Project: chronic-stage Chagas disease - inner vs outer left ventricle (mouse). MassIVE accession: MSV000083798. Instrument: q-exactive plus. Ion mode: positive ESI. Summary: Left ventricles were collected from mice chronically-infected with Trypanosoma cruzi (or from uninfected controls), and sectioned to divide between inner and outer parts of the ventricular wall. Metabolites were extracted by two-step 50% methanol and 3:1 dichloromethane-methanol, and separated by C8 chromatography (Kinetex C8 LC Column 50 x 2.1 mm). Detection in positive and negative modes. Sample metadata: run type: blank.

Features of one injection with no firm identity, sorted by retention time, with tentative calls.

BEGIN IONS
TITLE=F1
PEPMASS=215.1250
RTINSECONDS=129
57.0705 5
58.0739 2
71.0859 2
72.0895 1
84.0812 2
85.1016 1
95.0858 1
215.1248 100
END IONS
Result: Low-mass fragments fit 85.1016 C6H13+, 71.0859 C5H11+, 57.0705 C4H9+. Formula: undetermined. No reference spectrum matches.

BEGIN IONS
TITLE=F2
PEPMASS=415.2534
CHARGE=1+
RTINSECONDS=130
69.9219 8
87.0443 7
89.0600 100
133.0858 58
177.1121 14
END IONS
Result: Tentatively Nonaethylene glycol, OCCOCCOCCOCCOCCOCCOCCOCCOCCO (C18H38O10, [M+H]+). Confidence 0.63.
Ranked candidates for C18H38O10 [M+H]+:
  Nonaethylene glycol, OCCOCCOCCOCCOCCOCCOCCOCCOCCO 63%
  none of these 37%

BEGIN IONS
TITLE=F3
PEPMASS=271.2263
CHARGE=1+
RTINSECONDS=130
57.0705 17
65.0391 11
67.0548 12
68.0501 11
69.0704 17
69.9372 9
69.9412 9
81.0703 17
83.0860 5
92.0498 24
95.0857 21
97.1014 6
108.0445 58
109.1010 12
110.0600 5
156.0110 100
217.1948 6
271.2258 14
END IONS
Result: Best ion formula, uncertain: C16H31O3+. This spectrum alone may not be enough to confirm it. Some main peaks are unassigned, so the spectrum may be mixed.

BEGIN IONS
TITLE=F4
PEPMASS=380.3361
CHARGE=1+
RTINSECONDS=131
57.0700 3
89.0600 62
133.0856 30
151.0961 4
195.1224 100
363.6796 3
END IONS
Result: Tentatively 3,6,9,12-Tetraoxatetracosan-1-ol, CCCCCCCCCCCCOCCOCCOCCOCCO or a related isomer (C20H42O5, [M+NH4]+). Class: Organooxygen compounds. Confidence 0.68.
Ranked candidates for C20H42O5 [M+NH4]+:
  3,6,9,12-Tetraoxatetracosan-1-ol, CCCCCCCCCCCCOCCOCCOCCOCCO 68%
  2-[2-[2-(2-dodecan-2-yloxyethoxy)ethoxy]ethoxy]ethanol, CCCCCCCCCCC(C)OCCOCCOCCOCCO 9%
  2-[2-[2-(2-dodecan-3-yloxyethoxy)ethoxy]ethoxy]ethanol, CCCCCCCCCC(CC)OCCOCCOCCOCCO 6%
  none of these 17%

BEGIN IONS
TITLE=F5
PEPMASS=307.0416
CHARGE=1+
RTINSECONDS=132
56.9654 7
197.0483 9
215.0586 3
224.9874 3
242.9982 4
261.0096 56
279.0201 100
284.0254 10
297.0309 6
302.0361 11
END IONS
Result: Reads as metal adduct ion. Confidence 0.52.

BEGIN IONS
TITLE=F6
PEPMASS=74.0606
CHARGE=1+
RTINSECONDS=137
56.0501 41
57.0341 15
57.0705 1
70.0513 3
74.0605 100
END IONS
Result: Precursor loses NH3 to 57.0341, H2O to 56.0501. Best ion formula, uncertain: C3H8NO+. Confidence 0.89.
Ranked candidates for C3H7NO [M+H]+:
  2-aminoprop-2-en-1-ol, C=C(N)CO 15%
  N-Methylacetamide, CNC(C)=O 11%
  Propanamide, CCC(N)=O 9%
  3-aminoprop-2-en-1-ol, NC=CCO 8%
  Aminoacetone, CC(=O)CN 7%
  none of these 50%

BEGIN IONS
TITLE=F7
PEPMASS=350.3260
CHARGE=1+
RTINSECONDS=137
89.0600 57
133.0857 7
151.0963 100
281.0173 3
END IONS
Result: Tentatively 2-[2-(2-tridecoxyethoxy)ethoxy]ethanol, CCCCCCCCCCCCCOCCOCCOCCO or a related isomer (C19H40O4, [M+NH4]+). Class: Organooxygen compounds. Confidence 0.52.
Ranked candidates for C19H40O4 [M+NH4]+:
  2-[2-(2-tridecoxyethoxy)ethoxy]ethanol, CCCCCCCCCCCCCOCCOCCOCCO 31%
  2-[2-(2-tridecan-2-yloxyethoxy)ethoxy]ethanol, CCCCCCCCCCCC(C)OCCOCCOCCO 9%
  none of these 60%

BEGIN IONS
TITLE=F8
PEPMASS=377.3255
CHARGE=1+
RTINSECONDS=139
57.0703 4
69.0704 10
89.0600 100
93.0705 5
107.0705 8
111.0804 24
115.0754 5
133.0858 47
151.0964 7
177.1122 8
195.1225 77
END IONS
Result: Tentatively 2-[2-[2-(2-tridecoxyethoxy)ethoxy]ethoxy]ethanol, CCCCCCCCCCCCCOCCOCCOCCOCCO or a related isomer (C21H44O5, [M+H]+). Class: Organooxygen compounds. Confidence 0.50.
Ranked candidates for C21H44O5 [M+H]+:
  2-[2-[2-(2-tridecoxyethoxy)ethoxy]ethoxy]ethanol, CCCCCCCCCCCCCOCCOCCOCCOCCO 35%
  none of these 65%
